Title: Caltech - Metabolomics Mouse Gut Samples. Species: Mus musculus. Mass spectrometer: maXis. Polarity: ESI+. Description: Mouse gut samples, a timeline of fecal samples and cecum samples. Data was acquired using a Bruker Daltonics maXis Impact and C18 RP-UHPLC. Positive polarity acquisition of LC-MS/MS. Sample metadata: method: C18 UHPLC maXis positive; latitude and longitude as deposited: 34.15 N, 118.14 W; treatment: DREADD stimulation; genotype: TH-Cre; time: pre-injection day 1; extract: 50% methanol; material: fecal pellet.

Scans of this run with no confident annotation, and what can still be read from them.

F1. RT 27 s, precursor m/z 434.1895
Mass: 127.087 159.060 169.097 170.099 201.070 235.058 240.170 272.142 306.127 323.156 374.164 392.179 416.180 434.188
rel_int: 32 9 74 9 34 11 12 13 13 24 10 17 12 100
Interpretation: Main product ions: 392.179 C15H30N5O3S2+, 323.156 C12H27N4O2S2+, 169.097 C8H13N2O2+, 127.087 C6H11N2O+. Ion C17H32N5O4S2+, likely [M+H]+ of C17H31N5O4S2; structure open. Estimated probability 0.85.

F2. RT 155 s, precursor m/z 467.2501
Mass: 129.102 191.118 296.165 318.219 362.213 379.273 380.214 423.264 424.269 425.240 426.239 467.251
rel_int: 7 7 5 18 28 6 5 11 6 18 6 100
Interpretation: The ion is C22H35N4O7+. This scan alone may not settle the call.

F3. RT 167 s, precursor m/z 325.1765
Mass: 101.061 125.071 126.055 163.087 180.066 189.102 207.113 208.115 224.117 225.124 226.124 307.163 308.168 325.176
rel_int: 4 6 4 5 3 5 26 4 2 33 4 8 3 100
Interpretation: Ion C16H25N2O5+, likely [M+H]+ of C16H24N2O5; structure open. This scan alone may not settle the call. Estimated probability 0.73.
Structure candidates for C16H24N2O5 [M+H]+, most likely first: Z-DAP(BOC)-OL, CC(C)(C)OC(=O)NCC(CO)NC(=O)OCc1ccccc1 (9%); CC(C)(C)OC(=O)NC(CO)CNC(=O)OCc1ccccc1 (6%); not listed (85%)

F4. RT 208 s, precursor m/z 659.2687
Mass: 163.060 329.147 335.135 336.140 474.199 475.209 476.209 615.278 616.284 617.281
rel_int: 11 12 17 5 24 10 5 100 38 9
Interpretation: Ion C33H40N4NaO9+, likely [M+Na]+ of C33H40N4O9; structure open. This ion alone may not settle the call. Estimated probability 0.87.

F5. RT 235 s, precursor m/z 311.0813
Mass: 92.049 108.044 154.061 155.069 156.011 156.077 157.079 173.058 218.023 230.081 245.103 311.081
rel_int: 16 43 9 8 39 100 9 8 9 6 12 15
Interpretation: Assigned ions: 156.077 C6H10N3O2+, 156.011 C6H6NO2S+, 108.044 C6H6NO+. [M+H]+ of C12H14N4O4S, probably Sulfadimethoxine, COc1cc(NS(=O)(=O)c2ccc(N)cc2)nc(OC)n1. Class: Benzene and substituted derivatives. Estimated probability 0.79.
Structure candidates for C12H14N4O4S [M+H]+, most likely first: Sulfadimethoxine, COc1cc(NS(=O)(=O)c2ccc(N)cc2)nc(OC)n1 (79%); sulphamoprine, COc1cc(OC)nc(NS(=O)(=O)c2ccc(N)cc2)n1 (9%); Sulfadoxine, COc1ncnc(NS(=O)(=O)c2ccc(N)cc2)c1OC (5%); not listed (7%)

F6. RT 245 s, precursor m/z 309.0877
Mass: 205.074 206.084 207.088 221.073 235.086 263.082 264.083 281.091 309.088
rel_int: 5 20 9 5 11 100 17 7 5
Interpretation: Fragment formulas: 281.091 C16H13N2O3+, 263.082 C16H11N2O2+, 235.086 C15H11N2O+. [M+H]+ of C17H12N2O4, probably Flazin, O=C(O)c1cc2c([nH]c3ccccc32)c(-c2ccc(CO)o2)n1. Estimated probability 0.81.
Structure candidates for C17H12N2O4 [M+H]+, most likely first: Flazin, O=C(O)c1cc2c([nH]c3ccccc32)c(-c2ccc(CO)o2)n1 (81%); not listed (19%)

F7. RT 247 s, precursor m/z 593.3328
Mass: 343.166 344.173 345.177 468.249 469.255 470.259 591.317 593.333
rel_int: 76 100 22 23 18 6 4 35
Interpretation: Peaks explained: 468.249 C26H34N3O5+, 343.166 C19H23N2O4+. Ion C33H45N4O6+, likely [M+H]+ of C33H44N4O6; structure open. Estimated probability 0.88.
Structure candidates for C33H44N4O6 [M+H]+, most likely first: CCC1=C(C)C(=O)NC1CC1=NC(=Cc2[nH]c(CC3NC(=O)C(CC)C3C)c(C)c2CCC(=O)O)C(CCC(=O)O)=C1C (in silico) (12%); CCC=C(C)C(Cc1[nH]c(C=C2N=C(CC3NC(=O)C(C)=C3CC)C(C)=C2CCC(=O)O)c(CCC(=O)O)c1C)NC=O (4%); not listed (84%)

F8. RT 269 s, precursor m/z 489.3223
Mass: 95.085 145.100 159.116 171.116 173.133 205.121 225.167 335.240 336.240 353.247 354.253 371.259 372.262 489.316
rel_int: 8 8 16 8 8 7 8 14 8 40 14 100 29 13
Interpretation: Best ion formula, uncertain: C29H45O6+. This scan alone may not settle the call. Estimated probability 0.69.
Structure candidates for C29H44O6 [M+H]+, most likely first: CC1(C)CCC2(C(=O)O)CCC3=C(CCC4C3(C)CCC3C4(C)CC(O)C(O)C3(C)C(=O)O)C2C1 (18%); not listed (82%)

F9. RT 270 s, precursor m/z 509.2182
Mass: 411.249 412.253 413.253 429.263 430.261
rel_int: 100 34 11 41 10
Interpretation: Ion C24H38NaO8S+, likely [M+Na]+ of C24H38O8S; structure open.

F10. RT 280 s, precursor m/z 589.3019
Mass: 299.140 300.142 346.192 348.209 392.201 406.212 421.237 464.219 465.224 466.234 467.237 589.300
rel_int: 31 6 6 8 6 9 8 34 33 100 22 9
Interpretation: Main product ions: 466.234 C26H32N3O5+, 464.219 C26H30N3O5+, 421.237 C27H33O4+, 406.212 C24H28N3O3+, 392.201 C28H26NO+, 299.140 C17H19N2O3+. Ion C33H41N4O6+, likely [M+H]+ of C33H40N4O6; structure open. Estimated probability 0.85.
Structure candidates for C33H40N4O6 [M+H]+, most likely first: CC=C1C(=CC2=NC(=Cc3[nH]c(CC4NC(=O)C(CC)=C4C)c(C)c3CCC(=O)O)C(CCC(=O)O)=C2C)NC(=O)C1C (in silico) (13%); not listed (87%)

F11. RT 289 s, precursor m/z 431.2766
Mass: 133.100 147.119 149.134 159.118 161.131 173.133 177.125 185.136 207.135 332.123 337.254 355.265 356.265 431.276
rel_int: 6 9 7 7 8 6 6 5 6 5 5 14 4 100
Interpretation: Fragments: 207.135 C11H20NaO2+, 173.133 C13H17+, 149.134 C11H17+. The ion is C24H40NaO5+. Estimated probability 0.99.

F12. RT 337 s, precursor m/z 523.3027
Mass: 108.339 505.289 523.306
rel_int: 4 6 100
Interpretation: The ion is C30H44NaO6+. This ion alone may not settle the call.

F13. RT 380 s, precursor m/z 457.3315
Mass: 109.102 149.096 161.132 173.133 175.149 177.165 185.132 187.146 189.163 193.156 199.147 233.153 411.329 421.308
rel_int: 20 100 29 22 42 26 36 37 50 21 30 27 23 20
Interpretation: Assigned ions: 189.163 C14H21+, 149.096 C10H13O+. Ion C29H45O4+, likely [M+H]+ of C29H44O4; structure open. Estimated probability 0.84.
Structure candidates for C29H44O4 [M+H]+, most likely first: 30-Norhederagenin, C=C1CCC2(C(=O)O)CCC3(C)C(=CCC4C5(C)CCC(O)C(C)(CO)C5CCC43C)C2C1 (11%); CC(C)=CCCC1=C2C(CC3(C)C2CC(O)C2C4(C)CCC(O)C(C)C4CCC23C)OC1=O (4%); not listed (85%)

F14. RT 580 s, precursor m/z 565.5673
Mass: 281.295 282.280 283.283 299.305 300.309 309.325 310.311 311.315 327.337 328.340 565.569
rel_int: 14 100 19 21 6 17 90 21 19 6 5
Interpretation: Peaks explained: 310.311 C20H40NO+, 282.280 C18H36NO+. [M+H]+ of C36H72N2O2; probably N-[2-(hexadecanoylamino)ethyl]octadecanamide, CCCCCCCCCCCCCCCCCC(=O)NCCNC(=O)CCCCCCCCCCCCCCC or a near isomer. Estimated probability 0.73.
Structure candidates for C36H72N2O2 [M+H]+, most likely first: N-[2-(hexadecanoylamino)ethyl]octadecanamide, CCCCCCCCCCCCCCCCCC(=O)NCCNC(=O)CCCCCCCCCCCCCCC (73%); not listed (27%)

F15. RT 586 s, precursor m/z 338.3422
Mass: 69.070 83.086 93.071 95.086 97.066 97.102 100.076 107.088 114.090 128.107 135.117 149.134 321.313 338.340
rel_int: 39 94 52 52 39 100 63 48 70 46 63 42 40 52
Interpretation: Main product ions: 135.117 C10H15+, 100.076 C5H10NO+, 97.102 C7H13+, 83.086 C6H11+. Ion C22H44NO+, likely [M+H]+ of C22H43NO; structure open. Estimated probability 0.93.

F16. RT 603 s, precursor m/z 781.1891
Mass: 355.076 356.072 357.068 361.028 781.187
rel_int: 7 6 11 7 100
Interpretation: Reads as siloxane background ion. This scan alone may not settle the call. Estimated probability 0.93.

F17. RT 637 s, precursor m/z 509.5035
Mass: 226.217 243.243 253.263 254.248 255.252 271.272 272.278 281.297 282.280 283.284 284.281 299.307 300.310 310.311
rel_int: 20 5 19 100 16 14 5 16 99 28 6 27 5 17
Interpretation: Fragments: 282.280 C18H36NO+, 254.248 C16H32NO+. Tentatively N-[2-(tetradecanoylamino)ethyl]hexadecanamide, CCCCCCCCCCCCCCCC(=O)NCCNC(=O)CCCCCCCCCCCCC or a related isomer (C32H64N2O2, [M+H]+). Estimated probability 0.50.
Structure candidates for C32H64N2O2 [M+H]+, most likely first: N-[2-(tetradecanoylamino)ethyl]hexadecanamide, CCCCCCCCCCCCCCCC(=O)NCCNC(=O)CCCCCCCCCCCCC (50%); not listed (50%)

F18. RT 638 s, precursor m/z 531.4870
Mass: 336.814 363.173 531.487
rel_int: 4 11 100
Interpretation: The ion is C32H64N2NaO2+. This ion alone may not settle the call.

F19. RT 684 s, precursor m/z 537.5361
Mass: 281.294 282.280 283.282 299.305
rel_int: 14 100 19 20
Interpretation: Peaks explained: 299.305 C18H39N2O+, 282.280 C18H36NO+, 281.294 C18H37N2+. Tentatively N-[2-(hexadecanoylamino)ethyl]hexadecanamide, CCCCCCCCCCCCCCCC(=O)NCCNC(=O)CCCCCCCCCCCCCCC or a related isomer (C34H68N2O2, [M+H]+). Estimated probability 0.68.
Structure candidates for C34H68N2O2 [M+H]+, most likely first: N-[2-(hexadecanoylamino)ethyl]hexadecanamide, CCCCCCCCCCCCCCCC(=O)NCCNC(=O)CCCCCCCCCCCCCCC (68%); not listed (32%)

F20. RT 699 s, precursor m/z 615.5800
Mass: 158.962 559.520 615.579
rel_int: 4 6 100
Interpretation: Reads as inorganic or metal-containing ion. This scan alone may not settle the call. Estimated probability 0.78.

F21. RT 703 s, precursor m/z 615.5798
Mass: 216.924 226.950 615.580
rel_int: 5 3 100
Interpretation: Reads as inorganic or metal-containing ion. This scan alone may not settle the call. Estimated probability 0.78.

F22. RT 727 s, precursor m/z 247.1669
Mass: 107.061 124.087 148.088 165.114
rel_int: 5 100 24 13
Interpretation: Assigned ions: 165.114 C8H13N4+, 124.087 C6H10N3+, 107.061 C6H7N2+. Best ion formula, uncertain: C12H19N6+. Estimated probability 0.74.

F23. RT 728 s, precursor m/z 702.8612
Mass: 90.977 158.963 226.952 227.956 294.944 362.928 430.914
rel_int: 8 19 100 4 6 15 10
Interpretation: Reads as salt cluster ion (C7H14O21P2Na9+). This scan alone may not settle the call. Estimated probability 0.78.
